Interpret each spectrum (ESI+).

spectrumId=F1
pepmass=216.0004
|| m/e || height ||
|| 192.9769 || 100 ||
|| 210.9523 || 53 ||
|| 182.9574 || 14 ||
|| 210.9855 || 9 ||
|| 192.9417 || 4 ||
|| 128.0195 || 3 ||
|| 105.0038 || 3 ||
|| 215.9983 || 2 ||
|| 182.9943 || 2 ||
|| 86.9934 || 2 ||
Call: Likely inorganic or metal-containing ion. Estimated probability 0.80. tR 34 s.

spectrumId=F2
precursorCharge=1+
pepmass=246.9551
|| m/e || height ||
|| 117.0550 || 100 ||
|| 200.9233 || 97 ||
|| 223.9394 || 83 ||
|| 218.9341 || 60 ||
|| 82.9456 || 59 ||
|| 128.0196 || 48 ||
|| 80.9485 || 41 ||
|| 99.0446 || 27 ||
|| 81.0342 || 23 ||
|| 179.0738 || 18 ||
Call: Likely inorganic or metal-containing ion. Estimated probability 0.80. tR 36 s.

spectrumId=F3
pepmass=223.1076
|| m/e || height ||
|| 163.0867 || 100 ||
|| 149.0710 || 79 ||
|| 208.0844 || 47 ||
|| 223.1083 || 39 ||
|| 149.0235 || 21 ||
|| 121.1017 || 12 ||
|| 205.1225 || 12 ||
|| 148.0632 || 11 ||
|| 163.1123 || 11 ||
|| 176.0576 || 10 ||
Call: C11H15N2O3+; most likely C11H14N2O3 as [M+H]+. No structure assigned. Estimated probability 0.80. tR 30 s.
Assigned peaks: 121.1017: C9H13+ (C2H2N2O3 lost); 148.0632: C8H8N2O+•; 149.0235: C8H5O3+ (C3H10N2 lost); 149.0710: C8H9N2O+ (C3H6O2 lost); 163.0867: C9H11N2O+ (C2H4O2 lost); 208.0844: C10H12N2O3+•; 223.1083: precursor

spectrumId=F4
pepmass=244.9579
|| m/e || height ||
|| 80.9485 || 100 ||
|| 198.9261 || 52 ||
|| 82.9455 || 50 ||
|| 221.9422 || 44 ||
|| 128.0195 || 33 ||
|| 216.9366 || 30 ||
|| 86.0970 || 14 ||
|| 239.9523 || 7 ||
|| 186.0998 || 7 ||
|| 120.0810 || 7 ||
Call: Likely inorganic or metal-containing ion. Estimated probability 0.80. tR 37 s.

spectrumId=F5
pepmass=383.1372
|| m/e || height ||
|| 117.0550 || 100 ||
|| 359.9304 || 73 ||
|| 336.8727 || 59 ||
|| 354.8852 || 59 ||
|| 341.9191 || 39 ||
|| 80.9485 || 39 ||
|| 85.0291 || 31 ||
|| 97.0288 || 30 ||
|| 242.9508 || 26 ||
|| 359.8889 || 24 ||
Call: Small ions: 117.0550 C5H9O3+, 97.0288 C5H5O2+, 85.0291 C4H5O2+. tR 34 s.

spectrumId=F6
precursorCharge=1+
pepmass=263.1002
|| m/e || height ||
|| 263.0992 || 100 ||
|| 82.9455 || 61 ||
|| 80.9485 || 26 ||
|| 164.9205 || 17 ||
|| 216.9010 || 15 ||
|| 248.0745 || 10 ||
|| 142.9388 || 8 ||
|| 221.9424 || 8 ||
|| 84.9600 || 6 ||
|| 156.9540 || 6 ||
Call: Composition C11H16N2NaO4+; not identified further. This ion alone may not settle the call. Much of the strong signal is not assigned to this ion. tR 37 s.

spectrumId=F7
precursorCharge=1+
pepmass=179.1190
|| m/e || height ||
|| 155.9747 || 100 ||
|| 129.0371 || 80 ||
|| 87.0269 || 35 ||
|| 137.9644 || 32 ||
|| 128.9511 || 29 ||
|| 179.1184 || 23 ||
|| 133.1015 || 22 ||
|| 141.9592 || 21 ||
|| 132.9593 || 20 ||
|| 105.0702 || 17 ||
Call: Small ions: 133.1015 C10H13+, 105.0702 C8H9+. tR 29 s.

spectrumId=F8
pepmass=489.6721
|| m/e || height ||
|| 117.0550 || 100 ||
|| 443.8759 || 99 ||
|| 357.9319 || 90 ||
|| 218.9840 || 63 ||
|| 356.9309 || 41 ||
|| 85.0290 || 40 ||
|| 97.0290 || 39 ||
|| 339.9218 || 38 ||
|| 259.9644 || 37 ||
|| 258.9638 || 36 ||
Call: Small ions: 117.0550 C5H9O3+, 97.0290 C5H5O2+, 85.0290 C4H5O2+. tR 34 s.

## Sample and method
Organism listed for the study: Lingulodinium
Mass spectrometer: Q Exactive
Study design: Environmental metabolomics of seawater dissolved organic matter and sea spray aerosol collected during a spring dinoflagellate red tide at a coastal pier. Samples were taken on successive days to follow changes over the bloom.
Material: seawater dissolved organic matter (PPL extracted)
Setting: coastal pier, red tide bloom
Method: positive mode
Title: Environmental Metabolomics from Red Tide, Spring 2020 at Scripps Pier (San Diego, Southern California), TOM + SSA
